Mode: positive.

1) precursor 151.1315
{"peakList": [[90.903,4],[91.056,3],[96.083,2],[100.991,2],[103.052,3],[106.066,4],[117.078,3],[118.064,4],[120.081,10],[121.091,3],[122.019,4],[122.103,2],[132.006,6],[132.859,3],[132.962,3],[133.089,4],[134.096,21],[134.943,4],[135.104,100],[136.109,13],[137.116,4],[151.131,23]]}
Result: Best ion formula, uncertain: C10H16N+. What was isolated is the M+1 isotope of that ion. Retention 303 s.

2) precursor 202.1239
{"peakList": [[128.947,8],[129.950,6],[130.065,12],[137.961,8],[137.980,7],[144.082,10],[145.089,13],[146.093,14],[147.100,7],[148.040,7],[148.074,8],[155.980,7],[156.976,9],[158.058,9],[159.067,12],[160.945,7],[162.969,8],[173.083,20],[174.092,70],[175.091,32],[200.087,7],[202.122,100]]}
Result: Ion C13H16NO+, likely [M+H]+ of C13H15NO; structure open. Retention 230 s.
Chance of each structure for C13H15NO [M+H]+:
- 6-ethoxy-2,4-dimethylquinoline, CCOc1ccc2nc(C)cc(C)c2c1: 19%
- not listed: 81%
Peak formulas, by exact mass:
- 130.065 C9H8N+ (loss of C4H8O)
- 144.082 C10H10N+ (loss of C3H6O)
- 148.074 C9H10NO+ (loss of C4H6)
- 174.092 C11H12NO+ (loss of C2H4)
- 202.122 precursor

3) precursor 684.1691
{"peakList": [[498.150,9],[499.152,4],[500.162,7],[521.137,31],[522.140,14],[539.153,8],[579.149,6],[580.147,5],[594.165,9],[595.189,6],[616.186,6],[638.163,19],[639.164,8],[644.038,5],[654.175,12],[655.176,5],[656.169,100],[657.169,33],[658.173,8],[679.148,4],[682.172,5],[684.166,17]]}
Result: Neutral losses: CO to 656.169, CH2O2 to 638.163. Retention 475 s.

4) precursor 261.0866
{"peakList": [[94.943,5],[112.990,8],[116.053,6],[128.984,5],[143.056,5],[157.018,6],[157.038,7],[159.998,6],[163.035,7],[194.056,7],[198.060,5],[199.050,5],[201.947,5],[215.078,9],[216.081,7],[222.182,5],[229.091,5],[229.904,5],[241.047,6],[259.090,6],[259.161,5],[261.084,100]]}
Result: Best ion formula, uncertain: C11H14N2NaO4+. This ion alone may not settle the call. Retention 333 s.

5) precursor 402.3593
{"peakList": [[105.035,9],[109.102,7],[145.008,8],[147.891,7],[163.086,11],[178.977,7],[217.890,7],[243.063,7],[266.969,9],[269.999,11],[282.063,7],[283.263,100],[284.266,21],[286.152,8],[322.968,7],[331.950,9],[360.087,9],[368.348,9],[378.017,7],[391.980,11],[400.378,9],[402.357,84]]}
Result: Best ion formula, uncertain: C23H48NO4+. Retention 572 s.
Peak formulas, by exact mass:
- 105.035 C7H5O+
- 109.102 C8H13+
- 283.263 C18H35O2+
- 402.357 precursor

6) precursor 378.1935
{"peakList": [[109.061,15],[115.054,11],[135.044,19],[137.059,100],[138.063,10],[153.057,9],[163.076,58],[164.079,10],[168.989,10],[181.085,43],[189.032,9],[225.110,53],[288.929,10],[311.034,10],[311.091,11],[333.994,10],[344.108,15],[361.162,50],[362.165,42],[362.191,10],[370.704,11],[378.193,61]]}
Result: Best ion formula, uncertain: C20H28NO6+. Retention 438 s.
Chance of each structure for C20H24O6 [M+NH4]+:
- Dibenzo-18-crown-6, c1ccc2c(c1)OCCOCCOc1ccccc1OCCOCCO2: 21%
- not listed: 79%
Peak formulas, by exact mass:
- 115.054 C9H7+
- 135.044 C8H7O2+
- 137.059 C8H9O2+
- 163.076 C10H11O2+
- 181.085 C10H13O3+
- 225.110 C12H17O4+
- 361.162 C20H25O6+ (loss of NH3)
- 378.193 precursor

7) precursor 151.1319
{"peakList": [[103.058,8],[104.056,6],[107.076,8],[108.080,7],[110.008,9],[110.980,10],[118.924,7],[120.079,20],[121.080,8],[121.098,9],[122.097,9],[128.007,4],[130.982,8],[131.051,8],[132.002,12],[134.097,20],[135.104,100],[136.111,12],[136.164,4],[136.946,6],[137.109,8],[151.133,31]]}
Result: Unknown. Retention 191 s.

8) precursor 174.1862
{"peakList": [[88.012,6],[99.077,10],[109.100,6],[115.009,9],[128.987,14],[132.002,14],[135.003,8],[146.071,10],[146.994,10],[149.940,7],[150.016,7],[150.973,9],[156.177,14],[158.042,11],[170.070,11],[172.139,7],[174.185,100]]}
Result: Best ion formula, uncertain: C10H24NO+. A better scan would help confirm this. Retention 267 s.

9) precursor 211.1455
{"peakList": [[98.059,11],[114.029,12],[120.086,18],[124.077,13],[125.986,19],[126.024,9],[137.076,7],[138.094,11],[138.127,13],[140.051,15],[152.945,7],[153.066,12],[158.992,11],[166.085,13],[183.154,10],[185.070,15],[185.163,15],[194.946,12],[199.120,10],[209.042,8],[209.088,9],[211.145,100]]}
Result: Best ion formula, uncertain: C11H19N2O2+. A better scan would help confirm this. Retention 182 s.

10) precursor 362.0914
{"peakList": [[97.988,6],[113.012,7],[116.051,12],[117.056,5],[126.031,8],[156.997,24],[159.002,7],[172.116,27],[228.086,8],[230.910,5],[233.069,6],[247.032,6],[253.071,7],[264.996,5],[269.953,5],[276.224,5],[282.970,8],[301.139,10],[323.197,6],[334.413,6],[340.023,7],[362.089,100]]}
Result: Formula candidates: C14H20NO8S+ (64% of fragment height). Retention 592 s.

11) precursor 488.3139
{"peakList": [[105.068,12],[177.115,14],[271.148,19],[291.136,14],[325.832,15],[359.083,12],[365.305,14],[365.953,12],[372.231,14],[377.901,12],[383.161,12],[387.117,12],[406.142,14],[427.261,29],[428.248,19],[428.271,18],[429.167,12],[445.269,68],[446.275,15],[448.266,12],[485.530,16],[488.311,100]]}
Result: The ion is C23H48NNaO6P+. A better scan would help confirm this. Retention 572 s.

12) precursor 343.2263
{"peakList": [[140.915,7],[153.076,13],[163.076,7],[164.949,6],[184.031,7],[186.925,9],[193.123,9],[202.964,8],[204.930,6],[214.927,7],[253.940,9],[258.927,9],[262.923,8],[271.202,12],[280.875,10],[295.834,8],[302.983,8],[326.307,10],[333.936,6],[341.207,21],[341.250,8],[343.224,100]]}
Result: Best ion formula, uncertain: C20H32NaO3+. This ion alone may not settle the call. Retention 540 s.

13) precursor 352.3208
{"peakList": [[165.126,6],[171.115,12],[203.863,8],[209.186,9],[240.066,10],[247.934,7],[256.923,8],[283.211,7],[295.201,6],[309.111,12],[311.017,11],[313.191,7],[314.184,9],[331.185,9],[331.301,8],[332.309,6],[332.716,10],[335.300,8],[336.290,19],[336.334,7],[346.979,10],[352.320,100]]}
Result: Best ion formula, uncertain: C20H43NNaO2+. This ion alone may not settle the call. Retention 543 s.

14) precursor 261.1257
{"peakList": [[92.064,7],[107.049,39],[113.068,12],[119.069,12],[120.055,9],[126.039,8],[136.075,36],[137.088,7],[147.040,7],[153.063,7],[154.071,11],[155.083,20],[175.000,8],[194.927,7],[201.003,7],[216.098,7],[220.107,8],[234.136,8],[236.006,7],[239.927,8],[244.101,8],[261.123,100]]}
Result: [M+H]+ of C14H16N2O3; a weak lead is cyclo(tyrosyl-prolyl), O=C1NC(Cc2ccc(O)cc2)C(=O)N2CCCC12 or something close to it. Retention 124 s.

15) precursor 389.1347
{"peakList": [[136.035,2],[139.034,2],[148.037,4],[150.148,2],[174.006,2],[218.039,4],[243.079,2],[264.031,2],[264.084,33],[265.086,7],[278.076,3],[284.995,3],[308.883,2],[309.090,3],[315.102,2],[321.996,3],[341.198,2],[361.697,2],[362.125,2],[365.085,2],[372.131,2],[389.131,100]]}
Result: Formula candidates: C19H21N2O7+ (59% of fragment height). Retention 408 s.

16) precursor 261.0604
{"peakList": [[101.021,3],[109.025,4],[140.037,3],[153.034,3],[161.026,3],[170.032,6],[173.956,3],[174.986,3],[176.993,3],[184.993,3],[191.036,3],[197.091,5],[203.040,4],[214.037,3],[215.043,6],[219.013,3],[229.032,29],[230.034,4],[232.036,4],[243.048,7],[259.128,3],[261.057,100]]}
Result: Neutral losses: H2O to 243.048, CH4O to 229.032, C3H6 to 219.013. Formula candidates: C9H10N4NaO4+ (60% of fragment height). Retention 18 s.

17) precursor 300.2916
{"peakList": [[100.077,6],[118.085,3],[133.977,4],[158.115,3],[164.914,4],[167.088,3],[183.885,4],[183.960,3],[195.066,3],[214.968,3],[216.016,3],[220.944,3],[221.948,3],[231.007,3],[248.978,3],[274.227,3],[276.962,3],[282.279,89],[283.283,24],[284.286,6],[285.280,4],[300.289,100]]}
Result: Ion C18H38NO2+, likely [M+H]+ of C18H37NO2; structure open. Retention 499 s.
Peak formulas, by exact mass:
- 282.279 C18H36NO+ (loss of H2O)
- 300.289 precursor

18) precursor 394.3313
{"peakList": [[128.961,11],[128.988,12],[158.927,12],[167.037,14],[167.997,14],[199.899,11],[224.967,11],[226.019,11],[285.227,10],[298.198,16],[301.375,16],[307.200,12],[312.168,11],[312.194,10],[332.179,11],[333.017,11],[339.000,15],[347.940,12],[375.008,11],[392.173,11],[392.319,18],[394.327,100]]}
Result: Best ion formula, uncertain: C22H45NNaO3+. This ion alone may not settle the call. Much of the strong signal is not assigned to this ion. Retention 568 s.

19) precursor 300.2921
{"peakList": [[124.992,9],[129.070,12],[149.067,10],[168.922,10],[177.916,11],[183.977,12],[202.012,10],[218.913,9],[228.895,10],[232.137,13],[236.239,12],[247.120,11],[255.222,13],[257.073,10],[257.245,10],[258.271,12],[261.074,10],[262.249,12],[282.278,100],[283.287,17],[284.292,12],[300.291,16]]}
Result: Best ion formula, uncertain: C18H38NO2+. Retention 509 s.

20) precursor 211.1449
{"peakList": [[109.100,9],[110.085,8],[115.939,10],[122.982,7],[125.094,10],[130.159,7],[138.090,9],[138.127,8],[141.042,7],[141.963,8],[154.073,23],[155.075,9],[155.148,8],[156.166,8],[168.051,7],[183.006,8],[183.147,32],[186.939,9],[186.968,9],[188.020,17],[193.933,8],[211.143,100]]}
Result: Best ion formula, uncertain: C11H19N2O2+. Retention 186 s.

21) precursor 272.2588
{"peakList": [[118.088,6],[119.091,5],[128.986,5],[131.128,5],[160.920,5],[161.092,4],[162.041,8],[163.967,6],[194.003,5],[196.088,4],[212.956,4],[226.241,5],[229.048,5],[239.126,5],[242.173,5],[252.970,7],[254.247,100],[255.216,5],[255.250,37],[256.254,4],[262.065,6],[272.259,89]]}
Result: Ion C16H34NO2+, likely [M+H]+ of C16H33NO2; structure open. Retention 435 s.
Peak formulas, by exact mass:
- 118.088 C5H12NO2+
- 254.247 C16H32NO+ (loss of H2O)
- 272.259 precursor

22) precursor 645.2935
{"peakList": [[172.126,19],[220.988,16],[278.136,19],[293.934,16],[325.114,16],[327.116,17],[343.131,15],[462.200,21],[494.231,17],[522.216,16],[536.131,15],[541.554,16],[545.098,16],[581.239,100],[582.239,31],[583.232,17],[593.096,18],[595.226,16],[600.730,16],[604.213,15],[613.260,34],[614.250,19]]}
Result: Neutral losses: CH5N to 614.250, CH4O to 613.260. Retention 448 s.

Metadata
Source given for the study: mixed oral bacterial isolates
MS platform: maXis
Material: biofilm extract
Title: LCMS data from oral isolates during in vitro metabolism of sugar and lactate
